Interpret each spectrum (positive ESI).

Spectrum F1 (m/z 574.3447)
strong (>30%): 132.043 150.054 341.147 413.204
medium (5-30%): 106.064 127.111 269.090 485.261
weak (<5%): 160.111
Best ion formula, uncertain: C31H48N3O7+. This ion alone may not settle the call. Retention 10.2 min.
Peaks: m/z 106.064 C7H8N+ | m/z 127.111 C8H15O+ | m/z 132.043 C8H6NO+ | m/z 150.054 C8H8NO2+ | m/z 269.090 C15H13N2O3+ | m/z 341.147 C19H21N2O4+ | m/z 413.204 C23H29N2O5+ | m/z 485.261 C27H37N2O6+ (C4H11NO lost)

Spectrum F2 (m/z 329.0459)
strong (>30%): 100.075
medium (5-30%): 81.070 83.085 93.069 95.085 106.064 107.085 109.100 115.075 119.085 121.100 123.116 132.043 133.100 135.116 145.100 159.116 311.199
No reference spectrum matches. No formula scored well. By mass alone: 123.116 C9H15+, 121.100 C9H13+, 119.085 C9H11+, 115.075 C6H11O2+, 109.100 C8H13+, 107.085 C8H11+, 106.064 C7H8N+, 100.075 C5H10NO+, 95.085 C7H11+, 93.069 C7H9+, 83.085 C6H11+, 81.070 C6H9+. Retention 10.0 min.

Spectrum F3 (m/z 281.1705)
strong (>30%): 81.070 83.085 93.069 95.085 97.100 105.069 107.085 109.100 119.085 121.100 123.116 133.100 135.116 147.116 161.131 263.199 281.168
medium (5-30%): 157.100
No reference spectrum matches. Candidate ion formulas, none certain: C14H26NaO4+ (94% of fragment height). By mass alone: 123.116 C9H15+, 109.100 C8H13+, 97.100 C7H13+, 95.085 C7H11+, 83.085 C6H11+, 81.070 C6H9+. Retention 9.8 min.

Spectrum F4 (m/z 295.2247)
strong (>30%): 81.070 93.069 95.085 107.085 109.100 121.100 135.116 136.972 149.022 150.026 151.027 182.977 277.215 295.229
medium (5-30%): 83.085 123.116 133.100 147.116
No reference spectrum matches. No formula scored well. Mass differences fit H2O to 277.215. By mass alone: 147.116 C11H15+, 135.116 C10H15+, 133.100 C10H13+, 123.116 C9H15+, 121.100 C9H13+, 109.100 C8H13+, 107.085 C8H11+, 95.085 C7H11+, 93.069 C7H9+, 83.085 C6H11+, 81.070 C6H9+. Retention 10.2 min.

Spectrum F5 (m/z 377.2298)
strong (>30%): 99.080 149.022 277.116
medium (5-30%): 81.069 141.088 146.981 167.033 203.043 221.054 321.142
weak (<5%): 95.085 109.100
Ion C22H33O5+, likely [M+H]+ of C22H32O5; structure open. Retention 10.2 min.
Peaks: m/z 81.069 C6H9+ | m/z 95.085 C7H11+ | m/z 99.080 C6H11O+ | m/z 109.100 C8H13+ | m/z 149.022 C8H5O3+ | m/z 167.033 C8H7O4+

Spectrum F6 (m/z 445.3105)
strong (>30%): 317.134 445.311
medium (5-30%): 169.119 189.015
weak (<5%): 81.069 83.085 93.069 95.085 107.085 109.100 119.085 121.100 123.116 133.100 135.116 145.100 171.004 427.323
Composition C22H46NaO7+; not identified further. This ion alone may not settle the call. Retention 9.9 min.

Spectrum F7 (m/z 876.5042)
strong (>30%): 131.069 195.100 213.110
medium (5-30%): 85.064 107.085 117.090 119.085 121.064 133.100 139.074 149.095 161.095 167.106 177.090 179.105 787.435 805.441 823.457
Tentatively CC1=CC(C)CC2(C)CCC(O2)C23CCC(C)(CC(O2)C2OC(C)(CC2=O)C2OC4(CCCC(O4)C(C)C(=O)OC4CC(C5(O)OCCC(C)C5O)OC4C=C1)CCC2O)O3 or a related isomer (C47H70O14, [M+NH4]+). Retention 10.2 min.
Peaks: m/z 85.064 C5H9O+ | m/z 107.085 C8H11+ | m/z 117.090 C6H13O2+ | m/z 119.085 C9H11+ | m/z 121.064 C8H9O+ | m/z 131.069 C6H11O3+ | m/z 133.100 C10H13+ | m/z 139.074 C8H11O2+ | m/z 149.095 C10H13O+ | m/z 161.095 C11H13O+ | m/z 167.106 C10H15O2+ | m/z 177.090 C11H13O2+ | m/z 179.105 C11H15O2+ | m/z 195.100 C11H15O3+ | m/z 213.110 C11H17O4+ | m/z 787.435 C47H63O10+ (H11NO4 lost) | m/z 823.457 C47H67O12+ (2 H2O + NH3 lost)

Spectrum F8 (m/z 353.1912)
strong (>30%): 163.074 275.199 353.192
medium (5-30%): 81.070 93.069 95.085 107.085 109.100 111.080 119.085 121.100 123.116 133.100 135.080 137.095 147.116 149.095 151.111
Ion C17H30NaO6+, likely [M+Na]+ of C17H30O6; structure open. This ion alone may not settle the call. Retention 9.9 min.
Peaks: m/z 81.070 C6H9+ | m/z 93.069 C7H9+ | m/z 95.085 C7H11+ | m/z 107.085 C8H11+ | m/z 109.100 C8H13+ | m/z 111.080 C7H11O+ | m/z 119.085 C9H11+ | m/z 121.100 C9H13+ | m/z 123.116 C9H15+ | m/z 133.100 C10H13+ | m/z 135.080 C9H11O+ | m/z 137.095 C9H13O+ | m/z 147.116 C11H15+ | m/z 149.095 C10H13O+ | m/z 151.111 C10H15O+ | m/z 163.074 C10H11O2+ | m/z 353.192 C17H30NaO6+ precursor

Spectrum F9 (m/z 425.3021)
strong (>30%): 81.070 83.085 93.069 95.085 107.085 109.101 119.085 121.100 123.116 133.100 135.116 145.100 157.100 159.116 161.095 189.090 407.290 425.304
Composition C28H41O3+; not identified further. Retention 10.3 min.
Peaks: m/z 81.070 C6H9+ | m/z 83.085 C6H11+ | m/z 93.069 C7H9+ | m/z 95.085 C7H11+ | m/z 107.085 C8H11+ | m/z 109.101 C8H13+ | m/z 119.085 C9H11+ | m/z 121.100 C9H13+ | m/z 123.116 C9H15+ | m/z 133.100 C10H13+ | m/z 135.116 C10H15+ | m/z 145.100 C11H13+ | m/z 157.100 C12H13+ | m/z 159.116 C12H15+ | m/z 161.095 C11H13O+ | m/z 189.090 C12H13O2+ | m/z 425.304 C28H41O3+ precursor

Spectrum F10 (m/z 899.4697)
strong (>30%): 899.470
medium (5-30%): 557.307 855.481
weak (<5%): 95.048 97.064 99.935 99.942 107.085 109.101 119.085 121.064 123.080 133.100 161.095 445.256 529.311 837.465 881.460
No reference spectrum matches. No formula scored well. Mass differences fit H2O to 881.460, CO2 to 855.481. By mass alone: 133.100 C10H13+, 123.080 C8H11O+, 121.064 C8H9O+, 119.085 C9H11+, 109.101 C8H13+, 107.085 C8H11+, 97.064 C6H9O+, 95.048 C6H7O+. Retention 10.0 min.

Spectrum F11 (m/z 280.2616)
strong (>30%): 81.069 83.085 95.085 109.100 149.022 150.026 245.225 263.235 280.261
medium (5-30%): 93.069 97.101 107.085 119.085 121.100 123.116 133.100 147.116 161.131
Composition C18H34NO+; not identified further. Likely class: Fatty Acyls. Retention 10.3 min.
Peaks: m/z 81.069 C6H9+ | m/z 83.085 C6H11+ | m/z 93.069 C7H9+ | m/z 95.085 C7H11+ | m/z 97.101 C7H13+ | m/z 107.085 C8H11+ | m/z 109.100 C8H13+ | m/z 119.085 C9H11+ | m/z 121.100 C9H13+ | m/z 123.116 C9H15+ | m/z 133.100 C10H13+ | m/z 147.116 C11H15+ | m/z 245.225 C18H29+ (H2O + NH3 lost) | m/z 263.235 C18H31O+ (NH3 lost) | m/z 280.261 C18H34NO+ precursor

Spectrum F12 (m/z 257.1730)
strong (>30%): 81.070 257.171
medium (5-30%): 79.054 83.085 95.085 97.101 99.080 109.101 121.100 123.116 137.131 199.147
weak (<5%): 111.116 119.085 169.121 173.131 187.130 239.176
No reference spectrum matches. Candidate ion formulas, none certain: C14H25O4+ (81% of fragment height). If C14H25O4+: main product ions: 173.131 C13H17+, 169.121 C10H17O2+, 137.131 C10H17+, 123.116 C9H15+, 121.100 C9H13+, 119.085 C9H11+, 111.116 C8H15+, 109.101 C8H13+, 99.080 C6H11O+, 97.101 C7H13+, 95.085 C7H11+, 83.085 C6H11+, 81.070 C6H9+, 79.054 C6H7+. Retention 9.9 min.

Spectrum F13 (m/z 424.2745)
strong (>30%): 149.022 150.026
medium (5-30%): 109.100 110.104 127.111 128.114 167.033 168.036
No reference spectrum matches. No formula scored well. By mass alone: 127.111 C8H15O+, 109.100 C8H13+. Retention 10.3 min.

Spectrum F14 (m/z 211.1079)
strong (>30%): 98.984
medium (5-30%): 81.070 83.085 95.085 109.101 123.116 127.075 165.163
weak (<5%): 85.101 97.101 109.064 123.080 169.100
Best ion formula, uncertain: C8H20O4P+. Retention 10.1 min.
Peaks: m/z 81.070 C6H9+ | m/z 83.085 C6H11+ | m/z 85.101 C6H13+ | m/z 95.085 C7H11+ | m/z 97.101 C7H13+ | m/z 98.984 H4O4P+ | m/z 109.101 C8H13+

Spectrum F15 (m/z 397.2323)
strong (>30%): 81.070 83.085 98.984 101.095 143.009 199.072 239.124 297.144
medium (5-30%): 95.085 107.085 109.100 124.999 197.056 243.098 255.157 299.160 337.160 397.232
Best ion formula, uncertain: C18H38O7P+. Retention 10.1 min.
Peaks: m/z 81.070 C6H9+ | m/z 83.085 C6H11+ | m/z 95.085 C7H11+ | m/z 98.984 H4O4P+ | m/z 101.095 C6H13O+ | m/z 107.085 C8H11+ | m/z 109.100 C8H13+ | m/z 124.999 C2H6O4P+ | m/z 143.009 C2H8O5P+ | m/z 197.056 C6H14O5P+ | m/z 199.072 C6H16O5P+ | m/z 243.098 C8H20O6P+ | m/z 297.144 C12H26O6P+ | m/z 299.160 C12H28O6P+ (C6H10O lost) | m/z 397.232 C18H38O7P+ precursor

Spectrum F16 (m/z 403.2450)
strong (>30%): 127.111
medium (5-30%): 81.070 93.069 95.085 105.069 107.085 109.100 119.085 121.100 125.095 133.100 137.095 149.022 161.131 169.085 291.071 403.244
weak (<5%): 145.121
Ion C24H35O5+, likely [M+H]+ of C24H34O5; structure open. Retention 10.4 min.
Peaks: m/z 81.070 C6H9+ | m/z 93.069 C7H9+ | m/z 95.085 C7H11+ | m/z 105.069 C8H9+ | m/z 107.085 C8H11+ | m/z 109.100 C8H13+ | m/z 119.085 C9H11+ | m/z 121.100 C9H13+ | m/z 125.095 C8H13O+ | m/z 127.111 C8H15O+ | m/z 133.100 C10H13+ | m/z 137.095 C9H13O+ | m/z 145.121 C8H17O2+ | m/z 149.022 C8H5O3+ | m/z 161.131 C12H17+ | m/z 169.085 C9H13O3+ | m/z 403.244 C24H35O5+ precursor

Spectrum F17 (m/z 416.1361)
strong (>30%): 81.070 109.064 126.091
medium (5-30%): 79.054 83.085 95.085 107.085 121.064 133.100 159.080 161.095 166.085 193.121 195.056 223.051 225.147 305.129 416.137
Best ion formula, uncertain: C20H28Cl2NO4+. Retention 10.4 min.
Peaks: m/z 79.054 C6H7+ | m/z 81.070 C6H9+ | m/z 83.085 C6H11+ | m/z 95.085 C7H11+ | m/z 107.085 C8H11+ | m/z 109.064 C7H9O+ | m/z 121.064 C8H9O+ | m/z 126.091 C7H12NO+ | m/z 133.100 C10H13+ | m/z 159.080 C11H11O+ | m/z 161.095 C11H13O+ | m/z 166.085 C9H12NO2+ | m/z 193.121 C12H17O2+ | m/z 195.056 C11H12ClO+ | m/z 223.051 C12H12ClO2+ | m/z 225.147 C13H21O3+ | m/z 305.129 C18H22ClO2+ | m/z 416.137 C20H28Cl2NO4+ precursor

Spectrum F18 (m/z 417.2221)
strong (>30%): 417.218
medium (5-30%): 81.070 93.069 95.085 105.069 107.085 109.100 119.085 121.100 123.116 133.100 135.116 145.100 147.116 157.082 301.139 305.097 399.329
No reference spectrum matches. Candidate ion formulas, none certain: C22H32F3O4+ (95% of fragment height). By mass alone: 147.116 C11H15+, 145.100 C11H13+, 135.116 C10H15+, 133.100 C10H13+, 123.116 C9H15+, 121.100 C9H13+, 119.085 C9H11+, 109.100 C8H13+, 107.085 C8H11+, 105.069 C8H9+, 95.085 C7H11+, 93.069 C7H9+, 81.070 C6H9+. Retention 10.2 min.

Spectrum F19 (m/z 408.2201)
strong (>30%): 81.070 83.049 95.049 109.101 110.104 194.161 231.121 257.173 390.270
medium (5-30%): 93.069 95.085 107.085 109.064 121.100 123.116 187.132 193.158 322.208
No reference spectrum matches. Candidate ion formulas, none certain: C18H34NO9+ (81% of fragment height). If right, neutral C18H30O9, [M+NH4]+. If C18H34NO9+: assigned ions: 257.173 C14H25O4+, 231.121 C11H19O5+, 193.158 C13H21O+, 187.132 C10H19O3+, 123.116 C9H15+, 121.100 C9H13+, 109.101 C8H13+, 109.064 C7H9O+, 107.085 C8H11+, 95.085 C7H11+, 95.049 C6H7O+, 93.069 C7H9+, 83.049 C5H7O+, 81.070 C6H9+. Retention 10.1 min.

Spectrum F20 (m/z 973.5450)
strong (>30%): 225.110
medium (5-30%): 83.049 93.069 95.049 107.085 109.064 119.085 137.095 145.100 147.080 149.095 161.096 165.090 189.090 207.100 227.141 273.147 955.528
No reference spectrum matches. No formula scored well. By mass alone: 165.090 C10H13O2+, 149.095 C10H13O+, 145.100 C11H13+, 137.095 C9H13O+, 119.085 C9H11+, 109.064 C7H9O+, 107.085 C8H11+, 95.049 C6H7O+, 93.069 C7H9+, 83.049 C5H7O+. Retention 9.9 min.

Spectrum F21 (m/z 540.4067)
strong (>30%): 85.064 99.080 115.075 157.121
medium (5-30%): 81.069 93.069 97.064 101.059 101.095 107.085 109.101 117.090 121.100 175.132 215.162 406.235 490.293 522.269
Best ion formula, uncertain: C27H58NO9+. The call may need more than this one scan. Retention 9.9 min.
Candidates for C27H54O9 [M+NH4]+, with the chance of each: 0.39 CCCCCCCCCC(=O)OCCOCCOCCOCCOCCOCCOCCOC(C)C | 0.61 not listed
Peaks: m/z 81.069 C6H9+ | m/z 85.064 C5H9O+ | m/z 93.069 C7H9+ | m/z 97.064 C6H9O+ | m/z 99.080 C6H11O+ | m/z 101.059 C5H9O2+ | m/z 101.095 C6H13O+ | m/z 107.085 C8H11+ | m/z 109.101 C8H13+ | m/z 115.075 C6H11O2+ | m/z 117.090 C6H13O2+ | m/z 121.100 C9H13+ | m/z 157.121 C9H17O2+ | m/z 175.132 C9H19O3+ | m/z 215.162 C12H23O3+

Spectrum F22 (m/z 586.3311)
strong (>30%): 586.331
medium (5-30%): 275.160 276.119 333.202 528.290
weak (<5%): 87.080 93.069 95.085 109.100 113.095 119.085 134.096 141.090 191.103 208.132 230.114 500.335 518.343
Best ion formula, uncertain: C31H49NNaO8+. Retention 9.9 min.
Peaks: m/z 87.080 C5H11O+ | m/z 93.069 C7H9+ | m/z 95.085 C7H11+ | m/z 109.100 C8H13+ | m/z 113.095 C7H13O+ | m/z 119.085 C9H11+ | m/z 134.096 C9H12N+ | m/z 141.090 C8H13O2+ | m/z 191.103 C10H16NaO2+ | m/z 208.132 C12H18NO2+ | m/z 230.114 C12H17NNaO2+ | m/z 275.160 C15H24NaO3+ | m/z 276.119 C13H19NNaO4+ | m/z 333.202 C18H30NaO4+ | m/z 500.335 C30H46NO5+ (CH3NaO3 lost) | m/z 518.343 C30H48NO6+ (CHNaO2 lost) | m/z 528.290 C28H43NNaO7+ (C3H6O lost) | m/z 586.331 C31H49NNaO8+ precursor

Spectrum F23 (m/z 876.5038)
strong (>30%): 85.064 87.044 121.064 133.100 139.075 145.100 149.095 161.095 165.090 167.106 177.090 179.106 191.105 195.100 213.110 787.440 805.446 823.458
Tentatively CC1=CC(C)CC2(C)CCC(O2)C23CCC(C)(CC(O2)C2OC(C)(CC2=O)C2OC4(CCCC(O4)C(C)C(=O)OC4CC(C5(O)OCCC(C)C5O)OC4C=C1)CCC2O)O3 or a related isomer (C47H70O14, [M+NH4]+). Retention 10.6 min.
Peaks: m/z 85.064 C5H9O+ | m/z 87.044 C4H7O2+ | m/z 121.064 C8H9O+ | m/z 133.100 C10H13+ | m/z 139.075 C8H11O2+ | m/z 145.100 C11H13+ | m/z 149.095 C10H13O+ | m/z 161.095 C11H13O+ | m/z 165.090 C10H13O2+ | m/z 167.106 C10H15O2+ | m/z 177.090 C11H13O2+ | m/z 179.106 C11H15O2+ | m/z 191.105 C12H15O2+ | m/z 195.100 C11H15O3+ | m/z 213.110 C11H17O4+ | m/z 805.446 C47H65O11+ (H9NO3 lost) | m/z 823.458 C47H67O12+ (2 H2O + NH3 lost)

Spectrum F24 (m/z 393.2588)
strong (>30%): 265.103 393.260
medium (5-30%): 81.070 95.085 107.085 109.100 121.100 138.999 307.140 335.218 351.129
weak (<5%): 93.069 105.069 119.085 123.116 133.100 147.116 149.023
Best ion formula, uncertain: C21H38NaO5+. May be an in-source fragment. Retention 10.0 min.
Peaks: m/z 81.070 C6H9+ | m/z 93.069 C7H9+ | m/z 95.085 C7H11+ | m/z 105.069 C8H9+ | m/z 107.085 C8H11+ | m/z 109.100 C8H13+ | m/z 119.085 C9H11+ | m/z 121.100 C9H13+ | m/z 123.116 C9H15+ | m/z 133.100 C10H13+ | m/z 138.999 C4H4NaO4+ | m/z 147.116 C11H15+ | m/z 265.103 C12H18NaO5+ | m/z 335.218 C18H32NaO4+ (C3H6O lost) | m/z 393.260 C21H38NaO5+ precursor

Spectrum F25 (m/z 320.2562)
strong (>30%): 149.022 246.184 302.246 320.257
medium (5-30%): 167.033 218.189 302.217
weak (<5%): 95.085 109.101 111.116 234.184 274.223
Ion C20H34NO2+, likely [M+H]+ of C20H33NO2; structure open. Retention 10.0 min.
Peaks: m/z 109.101 C8H13+ | m/z 111.116 C8H15+ | m/z 218.189 C15H24N+ | m/z 246.184 C16H24NO+ (C4H10O lost) | m/z 302.246 C20H32NO+ (H2O lost) | m/z 320.257 C20H34NO2+ precursor

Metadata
Source given for the study: environmental samples
Instrument: Q Exactive
Run details: material: sea spray aerosol; bloom: 2; time: time point A; setting: BEAST 2018 mesocosm experiment
Project: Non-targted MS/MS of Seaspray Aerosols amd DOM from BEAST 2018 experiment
Tags: DOM, Seaspray, Aerosol
Repository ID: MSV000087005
